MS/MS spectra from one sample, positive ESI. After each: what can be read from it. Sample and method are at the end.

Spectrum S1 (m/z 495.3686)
- top (70-100%): 153.0548 [C8H9O3+], 213.0759 [C10H13O5+]
- high (30-70%): 199.0605 [C9H11O5+], 477.3582 [C29H49O5+ loss of H2O]
- mid (10-30%): 69.0708 [C5H9+], 81.0707 [C6H9+], 111.0446 [C6H7O2+], 135.0441 [C8H7O2+], 163.0393 [C9H7O3+], 181.0496 [C9H9O4+]
What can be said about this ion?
Best ion formula, uncertain: C29H51O6+. Confidence 0.90. Energy setting: 27.5.

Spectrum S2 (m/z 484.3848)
- top (70-100%): 89.0604 [C4H9O2+]
- high (30-70%): 133.0861 [C6H13O3+]
- mid (10-30%): 57.0708 [C4H9+], 71.0864 [C5H11+], 85.1019 [C6H13+], 177.1124 [C8H17O4+], 186.9676, 229.2165 [C14H29O2+], 317.1792, 467.3609
Best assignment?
[M+NH4]+ of C24H50O8; a weak lead is CCCCCCCCCCOCCOCCOCCOCCOCCOCCOCCO or something close to it. Confidence 0.66. Energy setting: 27.5.
Possible structures for C24H50O8 [M+NH4]+ (probability): CCCCCCCCCCOCCOCCOCCOCCOCCOCCOCCO, p=66% | something else, p=34%

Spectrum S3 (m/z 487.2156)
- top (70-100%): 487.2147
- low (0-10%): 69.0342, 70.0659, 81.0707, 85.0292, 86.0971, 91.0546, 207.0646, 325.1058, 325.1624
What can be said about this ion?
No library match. No confident formula. Losses from the precursor: C6H10O5 to 325.1624. Fragments with one fitting formula: 91.0546 C7H7+, 86.0971 C5H12N+. Commonly read as 91.0546 (benzyl or tropylium), 86.0971 (leucine or isoleucine immonium), though other structures fit. Energy setting: 27.5.

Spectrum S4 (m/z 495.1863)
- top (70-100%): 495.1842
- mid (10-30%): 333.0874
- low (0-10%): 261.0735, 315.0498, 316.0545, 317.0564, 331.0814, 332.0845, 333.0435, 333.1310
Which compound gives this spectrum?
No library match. No confident formula. Energy setting: 27.5.

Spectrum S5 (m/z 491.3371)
- top (70-100%): 165.0912 [C10H13O2+]
- mid (10-30%): 137.0962 [C9H13O+]
- low (0-10%): 67.0551 [C5H7+], 79.0549 [C6H7+], 81.0706 [C6H9+], 93.0706 [C7H9+], 95.0861 [C7H11+], 109.1016 [C8H13+], 123.1172 [C9H15+], 459.2759
Annotation?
Ion C29H47O6+, likely [M+H]+ of C29H46O6; structure open. Class: Prenol lipids. Confidence 0.80. Energy setting: 27.5.
Possible structures for C29H46O6 [M+H]+ (probability): Cc1c(C)c2c(c(C)c1O)CCC(C)(CCCC(C)CCCC(C)CCCC(C(=O)O)C(=O)O)O2 (in silico), p=9% | Cc1c(C)c2c(c(C)c1O)CCC(C)(CCCC(C)CCCC(CCCC(C)C(=O)O)C(=O)O)O2 (in silico), p=4% | Cc1c(C)c2c(c(C)c1O)CCC(C)(CCCC(CCCC(C)CCCC(C)C(=O)O)C(=O)O)O2 (in silico), p=3% | something else, p=84%

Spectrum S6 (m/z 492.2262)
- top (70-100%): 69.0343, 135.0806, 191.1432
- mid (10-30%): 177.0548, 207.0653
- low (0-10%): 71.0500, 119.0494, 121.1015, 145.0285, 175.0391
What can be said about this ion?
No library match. No confident formula. Fragments with one fitting formula: 135.0806 C9H11O+, 121.1015 C9H13+. Energy setting: 27.5.

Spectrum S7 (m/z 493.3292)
- top (70-100%): 493.3290 [C25H50O7P+ precursor]
- low (0-10%): 57.0706 [C4H9+], 67.0550 [C5H7+], 81.0706 [C6H9+], 88.0223, 93.0703 [C7H9+], 95.0861 [C7H11+], 109.1015 [C8H13+], 362.2582, 463.2829 [C23H44O7P+ loss of C2H6]
Which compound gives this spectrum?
Tentatively the lipid LPA 22:1 (C25H49O7P, [M+H]+). Confidence 0.51. Energy setting: 27.5.

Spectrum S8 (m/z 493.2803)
- top (70-100%): 81.0342 [C5H5O+], 493.2798 [C27H41O8+ precursor]
- high (30-70%): 67.0551 [C5H7+], 79.0550 [C6H7+], 81.0706 [C6H9+], 91.0549 [C7H7+], 93.0705 [C7H9+], 105.0704 [C8H9+], 193.1226 [C12H17O2+], 211.1331 [C12H19O3+]
What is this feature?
Best ion formula, uncertain: C27H41O8+. Confidence 0.81. Energy setting: 27.5.

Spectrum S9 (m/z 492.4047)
- top (70-100%): 95.0861 [C7H11+], 109.1017 [C8H13+]
- high (30-70%): 67.0551 [C5H7+], 69.0707 [C5H9+], 81.0706 [C6H9+], 107.0858 [C8H11+], 123.1171 [C9H15+], 163.1485 [C12H19+], 333.2794 [C22H37O2+], 457.3707
Identity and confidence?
Best ion formula, uncertain: C30H54NO4+. Confidence 0.83. Energy setting: 27.5.

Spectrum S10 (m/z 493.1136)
- top (70-100%): 493.1131 [C26H21O10+ precursor]
- mid (10-30%): 331.0809 [C17H15O7+], 431.0767 [C24H15O8+ loss of C2H6O2], 433.0912, 449.1249 [C25H21O8+ loss of CO2], 459.0718 [C25H15O9+ loss of CH6O], 475.1032 [C26H19O9+ loss of H2O]
- low (0-10%): 67.0551 [C5H7+], 81.0706 [C6H9+], 315.0495
Best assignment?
Best ion formula, uncertain: C26H21O10+. Confidence 0.83. Energy setting: 27.5.

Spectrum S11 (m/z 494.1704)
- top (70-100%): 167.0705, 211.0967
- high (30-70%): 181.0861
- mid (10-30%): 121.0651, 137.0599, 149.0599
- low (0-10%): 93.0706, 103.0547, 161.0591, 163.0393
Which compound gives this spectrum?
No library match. Ranked ion formulas (unconfirmed): C20H34NO9P2+ (94% of fragment height). Fragments with one fitting formula: 137.0599 C8H9O2+, 121.0651 C8H9O+. Energy setting: 27.5.

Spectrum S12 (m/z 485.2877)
- top (70-100%): 313.2738 [C19H37O3+]
- mid (10-30%): 57.0708 [C4H9+], 71.0863 [C5H11+], 81.0706 [C6H9+], 95.0859 [C7H11+]
- low (0-10%): 57.0345 [C3H5O+], 67.0551 [C5H7+], 83.0862 [C6H11+], 85.1019 [C6H13+], 98.9846 [H4O4P+]
Annotation?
Tentatively the lipid LPG 16:0 (C22H45O9P, [M+H]+). Confidence 0.66. Energy setting: 27.5.

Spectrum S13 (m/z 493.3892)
- top (70-100%): 93.0705 [C7H9+], 289.2891 [C21H37+]
- high (30-70%): 69.0707 [C5H9+], 81.0707 [C6H9+], 83.0863 [C6H11+], 95.0860 [C7H11+], 107.0860 [C8H11+], 149.1327 [C11H17+], 307.2995 [C21H39O+], 317.2837 [C22H37O+]
Which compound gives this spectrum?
Best ion formula, uncertain: C30H53O5+. Confidence 0.85. Energy setting: 27.5.

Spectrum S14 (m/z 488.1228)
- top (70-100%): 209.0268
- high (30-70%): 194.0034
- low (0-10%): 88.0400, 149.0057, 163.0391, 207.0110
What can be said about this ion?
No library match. Ranked ion formulas (unconfirmed): C20H26NO11S+ (89% of fragment height). If right, neutral C20H25NO11S, [M+H]+. Under C20H26NO11S+: fragments: 209.0268 C10H9O3S+, 163.0391 C9H7O3+, 149.0057 C8H5OS+, 88.0400 C3H6NO2+. Energy setting: 27.5.

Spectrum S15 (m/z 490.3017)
- top (70-100%): 107.0860 [C8H11+], 275.2010
- high (30-70%): 55.0551 [C4H7+], 69.0708 [C5H9+], 79.0550 [C6H7+], 81.0706 [C6H9+], 91.0547 [C7H7+], 93.0707 [C7H9+], 105.0705 [C8H9+], 293.2121 [C18H29O3+]
Identity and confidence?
Best ion formula, uncertain: C24H44NO9+. Confidence 0.64. Energy setting: 27.5.

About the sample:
Study organism: Phyllostachys edulis
Acquired on: Q Exactive
Project: Reference metabolome of Phyllostachys edulis, several tissues, redundant spectra removed
